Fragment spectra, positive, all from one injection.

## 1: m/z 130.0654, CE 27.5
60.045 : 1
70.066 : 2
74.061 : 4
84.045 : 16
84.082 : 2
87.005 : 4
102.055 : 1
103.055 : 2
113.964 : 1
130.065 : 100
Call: Ion formula probably C9H8N+. This spectrum alone may not be enough to confirm it.

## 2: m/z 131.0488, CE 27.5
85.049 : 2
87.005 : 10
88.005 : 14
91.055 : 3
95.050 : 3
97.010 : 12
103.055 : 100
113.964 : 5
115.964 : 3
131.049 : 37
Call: Likely Cinnamic acid, O=C(O)C=Cc1ccccc1 (C9H8O2, [M+H-H2O]+).
Ranked candidates for C9H8O2 [M+H-H2O]+: Cinnamic acid, O=C(O)C=Cc1ccccc1 (0.75); not listed (0.25)
Peaks: m/z 131.049 C9H7O+ precursor; m/z 103.055 C8H7+

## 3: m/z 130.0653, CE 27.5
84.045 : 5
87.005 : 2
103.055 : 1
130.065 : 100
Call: Ion formula probably C9H8N+.

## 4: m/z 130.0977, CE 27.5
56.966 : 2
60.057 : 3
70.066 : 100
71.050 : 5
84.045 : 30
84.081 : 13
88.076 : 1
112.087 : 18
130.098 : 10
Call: Likely formula C5H11N3O ([M+H]+, ion C5H12N3O+).
Ranked candidates for C5H11N3O [M+H]+: 4-guanidinobutanal, N=C(N)NCCCC=O (0.30); 2-hydroxypyrrolidine-1-carboximidamide, N=C(N)N1CCCC1O (0.15); not listed (0.55)
Peaks: m/z 130.098 C5H12N3O+ precursor; m/z 112.087 C5H10N3+; m/z 84.045 C4H6NO+; m/z 71.050 C4H7O+; m/z 70.066 C4H8N+

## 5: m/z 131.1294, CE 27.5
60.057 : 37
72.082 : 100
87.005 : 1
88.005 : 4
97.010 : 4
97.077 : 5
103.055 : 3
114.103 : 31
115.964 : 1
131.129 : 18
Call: [M+H]+ of C5H14N4; best candidate, uncertain: Agmatine, N=C(N)NCCCCN. This spectrum alone may not be enough to confirm it.
Ranked candidates for C5H14N4 [M+H]+: Agmatine, N=C(N)NCCCCN (0.51); not listed (0.49)
Peaks: m/z 131.129 C5H15N4+ precursor; m/z 114.103 C5H12N3+; m/z 72.082 C4H10N+

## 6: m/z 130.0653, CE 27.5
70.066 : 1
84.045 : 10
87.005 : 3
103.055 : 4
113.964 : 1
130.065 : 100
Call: Ion formula probably C9H8N+.

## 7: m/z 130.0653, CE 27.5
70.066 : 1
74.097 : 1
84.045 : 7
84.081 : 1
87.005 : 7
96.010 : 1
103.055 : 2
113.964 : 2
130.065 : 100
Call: Ion formula probably C9H8N+.

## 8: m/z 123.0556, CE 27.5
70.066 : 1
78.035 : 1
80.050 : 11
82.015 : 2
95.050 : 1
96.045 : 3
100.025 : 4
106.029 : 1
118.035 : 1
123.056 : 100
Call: Likely Nicotinamide, NC(=O)c1cccnc1 (C6H6N2O, [M+H]+). Likely class: Pyridines and derivatives.
Ranked candidates for C6H6N2O [M+H]+: Nicotinamide, NC(=O)c1cccnc1 (0.88); Isonicotinamide, NC(=O)c1ccncc1 (0.04); not listed (0.08)
Peaks: m/z 123.056 C6H7N2O+ precursor; m/z 106.029 C6H4NO+; m/z 96.045 C5H6NO+; m/z 80.050 C5H6N+; m/z 78.035 C5H4N+

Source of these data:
Organism listed for the study: Selaginella moellendorffii
MS platform: Q Exactive
Project: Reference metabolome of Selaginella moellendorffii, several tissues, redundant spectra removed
